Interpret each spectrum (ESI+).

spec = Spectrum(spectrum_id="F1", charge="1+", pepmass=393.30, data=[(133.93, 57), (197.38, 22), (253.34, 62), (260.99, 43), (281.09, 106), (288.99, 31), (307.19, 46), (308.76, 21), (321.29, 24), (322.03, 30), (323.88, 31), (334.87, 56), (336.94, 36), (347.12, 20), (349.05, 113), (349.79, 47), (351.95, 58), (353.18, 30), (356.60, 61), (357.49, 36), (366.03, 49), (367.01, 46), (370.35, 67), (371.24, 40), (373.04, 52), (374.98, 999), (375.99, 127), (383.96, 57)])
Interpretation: Tentative composition C22H42NaO4+. The call may need more than this one scan. Eluted at 448 s. Energy setting: 35.

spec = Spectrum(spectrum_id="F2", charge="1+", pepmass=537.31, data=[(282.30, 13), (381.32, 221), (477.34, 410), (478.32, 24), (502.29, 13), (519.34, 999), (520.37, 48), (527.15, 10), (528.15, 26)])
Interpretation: Tentative composition C33H46O4P+. The call may need more than this one scan. Eluted at 1011 s. Energy setting: 35.

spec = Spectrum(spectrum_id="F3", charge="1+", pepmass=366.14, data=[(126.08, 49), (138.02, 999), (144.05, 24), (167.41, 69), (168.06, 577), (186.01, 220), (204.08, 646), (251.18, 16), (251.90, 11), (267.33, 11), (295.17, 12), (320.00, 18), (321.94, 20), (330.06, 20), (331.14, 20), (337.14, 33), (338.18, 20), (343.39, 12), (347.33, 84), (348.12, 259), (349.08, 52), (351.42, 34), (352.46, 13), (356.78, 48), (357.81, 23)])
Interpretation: Tentative composition C14H24NO10+. The call may need more than this one scan. Eluted at 1252 s. Energy setting: 35.

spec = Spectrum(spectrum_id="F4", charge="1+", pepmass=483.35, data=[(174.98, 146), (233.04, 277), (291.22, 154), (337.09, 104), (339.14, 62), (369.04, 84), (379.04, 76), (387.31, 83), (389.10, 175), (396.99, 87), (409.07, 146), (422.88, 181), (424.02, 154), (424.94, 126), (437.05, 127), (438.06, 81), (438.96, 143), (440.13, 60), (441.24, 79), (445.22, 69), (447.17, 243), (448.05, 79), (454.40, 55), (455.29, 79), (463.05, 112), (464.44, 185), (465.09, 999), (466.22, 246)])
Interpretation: Tentative composition C24H51O9+. The call may need more than this one scan. Eluted at 3150 s. Energy setting: 35.

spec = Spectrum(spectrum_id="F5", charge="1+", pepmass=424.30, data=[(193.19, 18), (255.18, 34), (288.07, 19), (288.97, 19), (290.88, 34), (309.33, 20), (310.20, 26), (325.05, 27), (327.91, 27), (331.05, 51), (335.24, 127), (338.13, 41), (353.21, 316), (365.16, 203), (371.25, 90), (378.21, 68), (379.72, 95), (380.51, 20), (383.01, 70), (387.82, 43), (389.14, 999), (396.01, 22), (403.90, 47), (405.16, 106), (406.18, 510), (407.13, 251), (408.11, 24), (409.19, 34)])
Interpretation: Tentative composition C24H42NO5+. The call may need more than this one scan. Eluted at 3359 s. Energy setting: 35.

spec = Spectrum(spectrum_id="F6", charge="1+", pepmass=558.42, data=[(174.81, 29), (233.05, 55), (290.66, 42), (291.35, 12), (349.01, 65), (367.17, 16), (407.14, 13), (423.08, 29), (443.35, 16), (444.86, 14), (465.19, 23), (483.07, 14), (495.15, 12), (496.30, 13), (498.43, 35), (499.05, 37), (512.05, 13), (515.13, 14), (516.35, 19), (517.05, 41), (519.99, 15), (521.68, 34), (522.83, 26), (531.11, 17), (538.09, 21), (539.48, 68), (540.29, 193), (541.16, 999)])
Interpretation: Tentative composition C27H60NO10+. The call may need more than this one scan. Eluted at 3390 s. Energy setting: 35.

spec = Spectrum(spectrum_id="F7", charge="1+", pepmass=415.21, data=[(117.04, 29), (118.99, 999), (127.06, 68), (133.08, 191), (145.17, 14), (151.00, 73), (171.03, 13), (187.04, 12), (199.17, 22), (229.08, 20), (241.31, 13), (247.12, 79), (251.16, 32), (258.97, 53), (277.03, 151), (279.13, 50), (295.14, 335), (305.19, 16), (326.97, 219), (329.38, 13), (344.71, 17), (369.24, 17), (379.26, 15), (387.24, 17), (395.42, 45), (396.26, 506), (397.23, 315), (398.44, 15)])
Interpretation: Tentative composition C24H31O6+. The call may need more than this one scan. Eluted at 3531 s. Energy setting: 35.

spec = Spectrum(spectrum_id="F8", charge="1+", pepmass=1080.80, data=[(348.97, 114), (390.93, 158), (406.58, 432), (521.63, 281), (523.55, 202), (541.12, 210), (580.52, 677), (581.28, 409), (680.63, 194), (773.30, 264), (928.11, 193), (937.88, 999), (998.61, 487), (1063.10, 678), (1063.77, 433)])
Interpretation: Tentative composition C54H114NO19+. The call may need more than this one scan. Eluted at 3595 s. Energy setting: 35.

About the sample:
Sample origin: Homo sapiens
Instrument: Thermo LTQ XL
Method: gel loaded with 2ug_Protein
Treatment: exercise on treadmill
Material: sweat
Fraction: gel slice A
Sample: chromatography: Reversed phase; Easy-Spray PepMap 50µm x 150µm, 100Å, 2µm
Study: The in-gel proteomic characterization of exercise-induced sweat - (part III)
